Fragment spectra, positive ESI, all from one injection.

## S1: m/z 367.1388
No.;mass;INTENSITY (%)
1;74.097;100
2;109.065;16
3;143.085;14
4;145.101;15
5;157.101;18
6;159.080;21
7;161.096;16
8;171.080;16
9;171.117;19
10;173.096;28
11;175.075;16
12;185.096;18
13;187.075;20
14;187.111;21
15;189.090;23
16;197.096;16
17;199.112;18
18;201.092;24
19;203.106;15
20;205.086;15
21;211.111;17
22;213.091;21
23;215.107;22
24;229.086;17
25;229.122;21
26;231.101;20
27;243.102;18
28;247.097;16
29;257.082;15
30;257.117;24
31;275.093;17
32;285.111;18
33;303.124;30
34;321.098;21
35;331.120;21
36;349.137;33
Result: Likely formula C18H22O8 ([M+H]+, ion C18H23O8+). Estimated probability 0.95. tR 2.9 min.
Assigned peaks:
- m/z 321.098 C16H17O7+
- m/z 303.124 C17H19O5+
- m/z 275.093 C15H15O5+
- m/z 257.117 C16H17O3+
- m/z 257.082 C15H13O4+
- m/z 247.097 C14H15O4+
- m/z 243.102 C15H15O3+
- m/z 231.101 C14H15O3+
- m/z 229.086 C14H13O3+
- m/z 215.107 C14H15O2+
- m/z 213.091 C14H13O2+
- m/z 205.086 C12H13O3+
- m/z 201.092 C13H13O2+
- m/z 199.112 C14H15O+
- m/z 197.096 C14H13O+
- m/z 187.111 C13H15O+
- m/z 187.075 C12H11O2+
- m/z 175.075 C11H11O2+
- m/z 173.096 C12H13O+
- m/z 171.117 C13H15+
- m/z 161.096 C11H13O+
- m/z 159.080 C11H11O+
- m/z 157.101 C12H13+
- m/z 145.101 C11H13+
- m/z 109.065 C7H9O+

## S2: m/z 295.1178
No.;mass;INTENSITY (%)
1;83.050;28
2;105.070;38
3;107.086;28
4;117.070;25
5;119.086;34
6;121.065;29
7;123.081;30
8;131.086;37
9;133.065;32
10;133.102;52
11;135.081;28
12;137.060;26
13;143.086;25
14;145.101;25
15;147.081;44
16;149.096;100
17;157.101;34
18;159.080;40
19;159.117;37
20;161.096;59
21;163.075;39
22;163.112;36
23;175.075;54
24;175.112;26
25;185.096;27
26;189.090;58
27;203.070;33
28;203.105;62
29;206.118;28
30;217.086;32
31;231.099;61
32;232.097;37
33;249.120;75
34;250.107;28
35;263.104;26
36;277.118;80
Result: Likely formula C15H18O6 ([M+H]+, ion C15H19O6+). Estimated probability 0.77. tR 2.8 min.
Assigned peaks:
- m/z 217.086 C13H13O3+
- m/z 203.070 C12H11O3+
- m/z 185.096 C13H13O+
- m/z 175.112 C12H15O+
- m/z 163.112 C11H15O+
- m/z 163.075 C10H11O2+
- m/z 161.096 C11H13O+
- m/z 159.117 C12H15+
- m/z 159.080 C11H11O+
- m/z 157.101 C12H13+
- m/z 149.096 C10H13O+
- m/z 147.081 C10H11O+
- m/z 145.101 C11H13+
- m/z 143.086 C11H11+
- m/z 137.060 C8H9O2+
- m/z 135.081 C9H11O+
- m/z 133.102 C10H13+
- m/z 133.065 C9H9O+
- m/z 131.086 C10H11+
- m/z 123.081 C8H11O+
- m/z 121.065 C8H9O+
- m/z 119.086 C9H11+
- m/z 117.070 C9H9+
- m/z 107.086 C8H11+
- m/z 105.070 C8H9+
- m/z 83.050 C5H7O+

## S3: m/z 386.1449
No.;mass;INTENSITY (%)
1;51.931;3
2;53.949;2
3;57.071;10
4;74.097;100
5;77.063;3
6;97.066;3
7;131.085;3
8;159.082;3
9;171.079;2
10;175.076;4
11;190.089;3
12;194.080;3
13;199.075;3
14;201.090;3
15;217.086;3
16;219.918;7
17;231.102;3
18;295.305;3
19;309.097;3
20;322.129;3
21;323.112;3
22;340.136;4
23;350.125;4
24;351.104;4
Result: Ion formula probably C17H24NO9+. Another ion of the same compound would help confirm this. Estimated probability 0.87. tR 2.8 min.
Assigned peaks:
- m/z 350.125 C17H20NO7+
- m/z 57.071 C4H9+

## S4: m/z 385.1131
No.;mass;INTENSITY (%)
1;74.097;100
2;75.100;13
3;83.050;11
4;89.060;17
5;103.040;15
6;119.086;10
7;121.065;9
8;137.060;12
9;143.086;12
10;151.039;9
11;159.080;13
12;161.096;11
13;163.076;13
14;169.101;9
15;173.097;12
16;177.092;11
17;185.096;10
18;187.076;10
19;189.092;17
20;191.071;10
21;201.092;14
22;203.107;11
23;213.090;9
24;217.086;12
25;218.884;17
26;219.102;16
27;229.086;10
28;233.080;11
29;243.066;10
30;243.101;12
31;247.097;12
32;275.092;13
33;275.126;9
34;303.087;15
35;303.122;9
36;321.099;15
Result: Ion formula probably C17H21O10+. This scan alone may not settle the call. Estimated probability 0.74. tR 2.9 min.
Assigned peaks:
- m/z 303.087 C16H15O6+
- m/z 275.092 C15H15O5+
- m/z 247.097 C14H15O4+
- m/z 243.101 C15H15O3+
- m/z 243.066 C14H11O4+
- m/z 229.086 C14H13O3+
- m/z 219.102 C13H15O3+
- m/z 217.086 C13H13O3+
- m/z 203.107 C13H15O2+
- m/z 201.092 C13H13O2+
- m/z 191.071 C11H11O3+
- m/z 189.092 C12H13O2+
- m/z 187.076 C12H11O2+
- m/z 185.096 C13H13O+
- m/z 177.092 C11H13O2+
- m/z 173.097 C12H13O+
- m/z 169.101 C13H13+
- m/z 163.076 C10H11O2+
- m/z 161.096 C11H13O+
- m/z 159.080 C11H11O+
- m/z 151.039 C8H7O3+
- m/z 143.086 C11H11+
- m/z 137.060 C8H9O2+
- m/z 121.065 C8H9O+
- m/z 119.086 C9H11+
- m/z 103.040 C4H7O3+
- m/z 89.060 C4H9O2+
- m/z 83.050 C5H7O+

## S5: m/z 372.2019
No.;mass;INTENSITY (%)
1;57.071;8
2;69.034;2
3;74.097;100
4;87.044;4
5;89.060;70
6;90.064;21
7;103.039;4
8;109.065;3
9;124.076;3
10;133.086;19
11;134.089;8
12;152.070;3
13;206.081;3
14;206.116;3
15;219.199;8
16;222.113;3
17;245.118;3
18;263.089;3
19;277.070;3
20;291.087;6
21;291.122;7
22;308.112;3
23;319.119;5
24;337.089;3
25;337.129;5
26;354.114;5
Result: Ion formula probably C18H30NO7+. This scan alone may not settle the call. Estimated probability 0.82. tR 2.8 min.
Assigned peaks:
- m/z 133.086 C6H13O3+
- m/z 89.060 C4H9O2+
- m/z 87.044 C4H7O2+
- m/z 74.097 C4H12N+
- m/z 57.071 C4H9+

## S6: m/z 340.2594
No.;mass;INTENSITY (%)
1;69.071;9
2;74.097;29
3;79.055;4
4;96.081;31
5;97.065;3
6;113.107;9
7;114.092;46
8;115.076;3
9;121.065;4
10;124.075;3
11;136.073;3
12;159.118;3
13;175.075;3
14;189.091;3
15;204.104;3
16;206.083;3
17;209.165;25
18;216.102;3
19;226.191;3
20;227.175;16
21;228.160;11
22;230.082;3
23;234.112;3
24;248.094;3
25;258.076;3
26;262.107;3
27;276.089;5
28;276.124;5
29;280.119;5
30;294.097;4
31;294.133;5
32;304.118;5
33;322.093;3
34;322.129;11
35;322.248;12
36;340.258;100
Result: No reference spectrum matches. Candidate ion formulas, none certain: C18H34N3O3+ 0.64. Top candidate: [M+H]+ of C18H33N3O3. Under C18H34N3O3+: main product ions: 228.160 C12H22NO3+, 227.175 C12H23N2O2+, 226.191 C12H24N3O+, 209.165 C12H21N2O+, 159.118 C12H15+, 124.075 C7H10NO+, 121.065 C8H9O+, 115.076 C6H11O2+, 114.092 C6H12NO+, 113.107 C6H13N2+, 97.065 C6H9O+, 96.081 C6H10N+, 79.055 C6H7+, 74.097 C4H12N+, 69.071 C5H9+. tR 2.9 min.

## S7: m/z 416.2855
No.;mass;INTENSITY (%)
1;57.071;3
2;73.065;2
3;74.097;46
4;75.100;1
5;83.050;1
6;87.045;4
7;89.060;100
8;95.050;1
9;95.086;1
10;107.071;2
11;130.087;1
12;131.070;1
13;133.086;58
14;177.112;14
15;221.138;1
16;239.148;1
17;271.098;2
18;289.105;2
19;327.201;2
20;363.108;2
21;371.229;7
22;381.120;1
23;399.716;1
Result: Ion formula probably C18H42NO9+. Estimated probability 0.57. tR 2.8 min.
Assigned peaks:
- m/z 371.229 C16H35O9+
- m/z 177.112 C8H17O4+
- m/z 133.086 C6H13O3+
- m/z 89.060 C4H9O2+

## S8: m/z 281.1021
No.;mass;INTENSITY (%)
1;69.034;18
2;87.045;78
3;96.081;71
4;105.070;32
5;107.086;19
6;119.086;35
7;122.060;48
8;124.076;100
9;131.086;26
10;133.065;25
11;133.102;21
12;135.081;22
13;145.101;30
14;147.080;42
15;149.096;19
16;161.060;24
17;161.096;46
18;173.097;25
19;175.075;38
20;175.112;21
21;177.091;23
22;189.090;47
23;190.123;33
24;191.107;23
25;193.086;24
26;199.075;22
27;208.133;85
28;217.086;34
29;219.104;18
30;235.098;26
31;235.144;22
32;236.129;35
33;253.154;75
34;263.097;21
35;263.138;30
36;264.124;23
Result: Likely formula C14H16O6 ([M+H]+, ion C14H17O6+). This scan alone may not settle the call. Estimated probability 0.82. tR 2.9 min.
Ranked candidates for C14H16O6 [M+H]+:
- CC12COC(=O)C1(O)C1CC3(CC(=O)O1)C2=CCC3O, p=11%
- CC12OC3(C)C4C(=O)OC1C1(C)OC4(C)C3C(=O)OC21, p=5%
- CC12OC3(C)C4OC(=O)C1C1(C)OC4(C)C3C(=O)OC21, p=5%
- something else, p=79%
Assigned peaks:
- m/z 235.098 C13H15O4+
- m/z 217.086 C13H13O3+
- m/z 199.075 C13H11O2+
- m/z 193.086 C11H13O3+
- m/z 191.107 C12H15O2+
- m/z 177.091 C11H13O2+
- m/z 175.112 C12H15O+
- m/z 175.075 C11H11O2+
- m/z 173.097 C12H13O+
- m/z 161.096 C11H13O+
- m/z 161.060 C10H9O2+
- m/z 149.096 C10H13O+
- m/z 147.080 C10H11O+
- m/z 145.101 C11H13+
- m/z 135.081 C9H11O+
- m/z 133.102 C10H13+
- m/z 133.065 C9H9O+
- m/z 131.086 C10H11+
- m/z 119.086 C9H11+
- m/z 107.086 C8H11+
- m/z 105.070 C8H9+
- m/z 87.045 C4H7O2+
- m/z 69.034 C4H5O+

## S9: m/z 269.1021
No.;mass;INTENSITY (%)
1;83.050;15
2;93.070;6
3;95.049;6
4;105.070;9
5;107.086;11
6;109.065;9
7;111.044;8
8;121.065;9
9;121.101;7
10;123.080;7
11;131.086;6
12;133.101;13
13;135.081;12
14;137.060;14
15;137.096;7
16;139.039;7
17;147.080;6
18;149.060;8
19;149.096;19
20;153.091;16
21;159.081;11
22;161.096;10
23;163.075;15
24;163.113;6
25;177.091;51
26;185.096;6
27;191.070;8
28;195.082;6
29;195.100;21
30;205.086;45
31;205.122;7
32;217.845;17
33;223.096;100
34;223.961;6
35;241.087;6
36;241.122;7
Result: Likely formula C13H16O6 ([M+H]+, ion C13H17O6+). Estimated probability 0.85. tR 3.0 min.
Assigned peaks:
- m/z 205.086 C12H13O3+
- m/z 177.091 C11H13O2+
- m/z 163.113 C11H15O+
- m/z 163.075 C10H11O2+
- m/z 161.096 C11H13O+
- m/z 159.081 C11H11O+
- m/z 153.091 C9H13O2+
- m/z 149.096 C10H13O+
- m/z 149.060 C9H9O2+
- m/z 147.080 C10H11O+
- m/z 139.039 C7H7O3+
- m/z 137.096 C9H13O+
- m/z 137.060 C8H9O2+
- m/z 135.081 C9H11O+
- m/z 133.101 C10H13+
- m/z 131.086 C10H11+
- m/z 123.080 C8H11O+
- m/z 121.101 C9H13+
- m/z 121.065 C8H9O+
- m/z 111.044 C6H7O2+
- m/z 109.065 C7H9O+
- m/z 107.086 C8H11+
- m/z 105.070 C8H9+
- m/z 95.049 C6H7O+
- m/z 93.070 C7H9+
- m/z 83.050 C5H7O+

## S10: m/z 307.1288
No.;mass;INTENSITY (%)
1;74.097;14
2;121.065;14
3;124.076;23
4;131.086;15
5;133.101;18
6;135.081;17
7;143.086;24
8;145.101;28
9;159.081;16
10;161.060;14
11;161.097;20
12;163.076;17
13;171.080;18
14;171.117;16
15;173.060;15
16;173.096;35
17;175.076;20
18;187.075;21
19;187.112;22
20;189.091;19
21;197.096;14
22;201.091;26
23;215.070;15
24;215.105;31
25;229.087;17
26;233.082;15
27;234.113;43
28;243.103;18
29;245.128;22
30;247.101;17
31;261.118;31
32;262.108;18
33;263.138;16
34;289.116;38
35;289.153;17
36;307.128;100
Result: Ion formula probably C15H19N2O5+. This scan alone may not settle the call. Estimated probability 0.81. tR 2.7 min.
Ranked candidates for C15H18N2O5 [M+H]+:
- COc1ccc(CCN2C(=O)NC(CCC(=O)O)C2=O)cc1, p=21%
- something else, p=79%
Assigned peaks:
- m/z 307.128 C15H19N2O5+ precursor
- m/z 262.108 C14H16NO4+
- m/z 234.113 C13H16NO3+
- m/z 233.082 C13H13O4+
- m/z 229.087 C14H13O3+
- m/z 215.070 C13H11O3+
- m/z 197.096 C14H13O+
- m/z 189.091 C12H13O2+
- m/z 187.112 C13H15O+
- m/z 187.075 C12H11O2+
- m/z 175.076 C11H11O2+
- m/z 173.096 C12H13O+
- m/z 173.060 C11H9O2+
- m/z 171.117 C13H15+
- m/z 171.080 C12H11O+
- m/z 163.076 C10H11O2+
- m/z 161.097 C11H13O+
- m/z 161.060 C10H9O2+
- m/z 159.081 C11H11O+
- m/z 145.101 C11H13+
- m/z 143.086 C11H11+
- m/z 135.081 C9H11O+
- m/z 133.101 C10H13+
- m/z 131.086 C10H11+
- m/z 124.076 C7H10NO+
- m/z 121.065 C8H9O+
- m/z 74.097 C4H12N+

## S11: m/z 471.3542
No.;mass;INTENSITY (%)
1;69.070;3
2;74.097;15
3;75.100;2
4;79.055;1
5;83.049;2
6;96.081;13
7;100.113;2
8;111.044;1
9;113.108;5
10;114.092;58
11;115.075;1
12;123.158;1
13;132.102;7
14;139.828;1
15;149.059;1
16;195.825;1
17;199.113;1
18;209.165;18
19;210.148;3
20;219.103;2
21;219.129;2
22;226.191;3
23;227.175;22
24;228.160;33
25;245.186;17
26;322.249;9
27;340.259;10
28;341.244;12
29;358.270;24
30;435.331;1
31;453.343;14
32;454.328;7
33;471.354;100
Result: [M+H]+ of C24H46N4O5, probably NCCCCCC(=O)NCCCCCC(=O)NCCCCCC(=O)NCCCCCC(=O)O. Class: Fatty Acyls. Estimated probability 0.77. tR 2.9 min.
Ranked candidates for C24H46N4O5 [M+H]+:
- NCCCCCC(=O)NCCCCCC(=O)NCCCCCC(=O)NCCCCCC(=O)O, p=77%
- something else, p=23%
Assigned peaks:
- m/z 471.354 C24H47N4O5+ precursor
- m/z 454.328 C24H44N3O5+
- m/z 341.244 C18H33N2O4+
- m/z 245.186 C12H25N2O3+
- m/z 228.160 C12H22NO3+
- m/z 227.175 C12H23N2O2+
- m/z 226.191 C12H24N3O+
- m/z 209.165 C12H21N2O+
- m/z 132.102 C6H14NO2+
- m/z 114.092 C6H12NO+
- m/z 113.108 C6H13N2+
- m/z 96.081 C6H10N+
- m/z 74.097 C4H12N+
- m/z 69.070 C5H9+

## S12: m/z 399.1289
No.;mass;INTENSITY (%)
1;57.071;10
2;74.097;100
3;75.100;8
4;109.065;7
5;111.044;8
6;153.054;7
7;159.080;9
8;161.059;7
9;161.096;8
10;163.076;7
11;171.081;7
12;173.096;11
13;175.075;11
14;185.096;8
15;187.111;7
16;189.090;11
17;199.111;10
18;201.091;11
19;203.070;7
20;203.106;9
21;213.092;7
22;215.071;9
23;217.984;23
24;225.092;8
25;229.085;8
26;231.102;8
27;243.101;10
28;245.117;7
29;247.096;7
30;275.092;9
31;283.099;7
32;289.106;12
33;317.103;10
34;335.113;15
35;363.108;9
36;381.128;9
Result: Likely formula C18H22O10 ([M+H]+, ion C18H23O10+). Some main peaks are unassigned, so the spectrum may be mixed. tR 2.9 min.

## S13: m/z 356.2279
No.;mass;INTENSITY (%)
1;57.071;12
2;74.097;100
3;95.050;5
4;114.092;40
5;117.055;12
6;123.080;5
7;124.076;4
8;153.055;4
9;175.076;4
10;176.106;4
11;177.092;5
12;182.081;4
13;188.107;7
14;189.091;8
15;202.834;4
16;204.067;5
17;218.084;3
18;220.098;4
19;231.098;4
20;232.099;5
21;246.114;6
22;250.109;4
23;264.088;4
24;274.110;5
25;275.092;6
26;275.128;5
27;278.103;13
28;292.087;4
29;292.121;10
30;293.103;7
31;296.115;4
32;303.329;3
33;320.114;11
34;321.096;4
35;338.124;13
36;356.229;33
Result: Ion formula probably C15H34NO8+. This spectrum alone may not be enough to confirm it. Estimated probability 0.63. tR 3.0 min.
Assigned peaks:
- m/z 356.229 C15H34NO8+ precursor
- m/z 189.091 C12H13O2+
- m/z 188.107 C12H14NO+
- m/z 182.081 C9H12NO3+
- m/z 177.092 C11H13O2+
- m/z 175.076 C11H11O2+
- m/z 123.080 C8H11O+
- m/z 117.055 C5H9O3+
- m/z 95.050 C6H7O+
- m/z 57.071 C4H9+

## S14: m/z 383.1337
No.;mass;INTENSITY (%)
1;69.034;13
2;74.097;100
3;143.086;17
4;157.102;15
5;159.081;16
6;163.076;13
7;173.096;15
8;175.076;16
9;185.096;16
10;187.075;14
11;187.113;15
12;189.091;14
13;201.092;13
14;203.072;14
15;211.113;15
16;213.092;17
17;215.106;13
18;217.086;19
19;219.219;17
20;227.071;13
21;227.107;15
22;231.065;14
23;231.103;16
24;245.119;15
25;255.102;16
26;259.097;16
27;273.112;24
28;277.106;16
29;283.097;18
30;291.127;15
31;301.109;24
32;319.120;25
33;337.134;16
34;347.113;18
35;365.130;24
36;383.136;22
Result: Likely formula C18H22O9 ([M+H]+, ion C18H23O9+). Estimated probability 0.94. tR 3.0 min.
Assigned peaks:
- m/z 383.136 C18H23O9+ precursor
- m/z 347.113 C18H19O7+
- m/z 301.109 C17H17O5+
- m/z 283.097 C17H15O4+
- m/z 273.112 C16H17O4+
- m/z 259.097 C15H15O4+
- m/z 255.102 C16H15O3+
- m/z 245.119 C15H17O3+
- m/z 231.103 C14H15O3+
- m/z 231.065 C13H11O4+
- m/z 227.107 C15H15O2+
- m/z 217.086 C13H13O3+
- m/z 215.106 C14H15O2+
- m/z 213.092 C14H13O2+
- m/z 211.113 C15H15O+
- m/z 203.072 C12H11O3+
- m/z 201.092 C13H13O2+
- m/z 189.091 C12H13O2+
- m/z 187.113 C13H15O+
- m/z 187.075 C12H11O2+
- m/z 185.096 C13H13O+
- m/z 175.076 C11H11O2+
- m/z 173.096 C12H13O+
- m/z 163.076 C10H11O2+
- m/z 159.081 C11H11O+
- m/z 157.102 C12H13+
- m/z 143.086 C11H11+
- m/z 69.034 C4H5O+

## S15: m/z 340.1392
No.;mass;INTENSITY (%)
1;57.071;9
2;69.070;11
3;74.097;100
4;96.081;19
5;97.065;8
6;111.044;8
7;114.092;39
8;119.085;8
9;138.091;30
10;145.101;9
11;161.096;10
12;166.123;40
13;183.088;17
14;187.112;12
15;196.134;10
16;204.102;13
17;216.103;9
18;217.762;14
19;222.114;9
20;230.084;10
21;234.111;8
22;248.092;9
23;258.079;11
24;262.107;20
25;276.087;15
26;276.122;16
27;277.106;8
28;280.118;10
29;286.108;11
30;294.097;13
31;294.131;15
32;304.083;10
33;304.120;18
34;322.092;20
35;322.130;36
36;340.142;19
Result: Likely formula C16H21NO7 ([M+H]+, ion C16H22NO7+). This scan alone may not settle the call. Estimated probability 0.78. tR 2.9 min.
Assigned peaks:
- m/z 340.142 C16H22NO7+ precursor
- m/z 322.130 C16H20NO6+
- m/z 304.120 C16H18NO5+
- m/z 294.097 C14H16NO6+
- m/z 286.108 C16H16NO4+
- m/z 280.118 C14H18NO5+
- m/z 276.087 C14H14NO5+
- m/z 262.107 C14H16NO4+
- m/z 248.092 C13H14NO4+
- m/z 222.114 C12H16NO3+
- m/z 216.103 C13H14NO2+
- m/z 204.102 C12H14NO2+
- m/z 196.134 C11H18NO2+
- m/z 187.112 C13H15O+
- m/z 166.123 C10H16NO+
- m/z 161.096 C11H13O+
- m/z 138.091 C8H12NO+
- m/z 119.085 C9H11+
- m/z 114.092 C6H12NO+
- m/z 111.044 C6H7O2+
- m/z 97.065 C6H9O+
- m/z 96.081 C6H10N+
- m/z 74.097 C4H12N+
- m/z 69.070 C5H9+
- m/z 57.071 C4H9+

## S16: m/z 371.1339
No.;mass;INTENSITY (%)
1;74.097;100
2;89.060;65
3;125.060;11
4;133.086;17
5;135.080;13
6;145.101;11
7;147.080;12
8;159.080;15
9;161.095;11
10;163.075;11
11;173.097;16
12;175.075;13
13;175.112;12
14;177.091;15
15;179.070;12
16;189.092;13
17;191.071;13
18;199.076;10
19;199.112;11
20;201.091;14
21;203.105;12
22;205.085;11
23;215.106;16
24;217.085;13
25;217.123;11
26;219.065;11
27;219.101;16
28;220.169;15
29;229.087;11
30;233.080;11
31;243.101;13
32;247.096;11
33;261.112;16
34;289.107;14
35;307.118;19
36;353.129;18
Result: Likely formula C17H22O9 ([M+H]+, ion C17H23O9+). Estimated probability 0.79. tR 2.9 min.
Assigned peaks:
- m/z 307.118 C16H19O6+
- m/z 229.087 C14H13O3+
- m/z 219.101 C13H15O3+
- m/z 219.065 C12H11O4+
- m/z 217.123 C14H17O2+
- m/z 201.091 C13H13O2+
- m/z 199.112 C14H15O+
- m/z 199.076 C13H11O2+
- m/z 191.071 C11H11O3+
- m/z 189.092 C12H13O2+
- m/z 179.070 C10H11O3+
- m/z 177.091 C11H13O2+
- m/z 175.112 C12H15O+
- m/z 173.097 C12H13O+
- m/z 163.075 C10H11O2+
- m/z 159.080 C11H11O+
- m/z 147.080 C10H11O+
- m/z 145.101 C11H13+
- m/z 135.080 C9H11O+
- m/z 133.086 C6H13O3+
- m/z 125.060 C7H9O2+
- m/z 89.060 C4H9O2+

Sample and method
Source given for the study: environmental samples
Mass spectrometer: Q Exactive HF
Preparation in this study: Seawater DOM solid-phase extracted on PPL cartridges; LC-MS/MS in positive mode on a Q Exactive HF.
This injection: extract: PPL solid-phase extraction; setting: incubation experiment E3; method: LC-MS/MS positive mode, Q Exactive HF; material: seawater dissolved organic matter
Study: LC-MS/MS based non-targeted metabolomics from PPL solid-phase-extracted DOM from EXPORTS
Tags: DOM, LC-MS/MS
MassIVE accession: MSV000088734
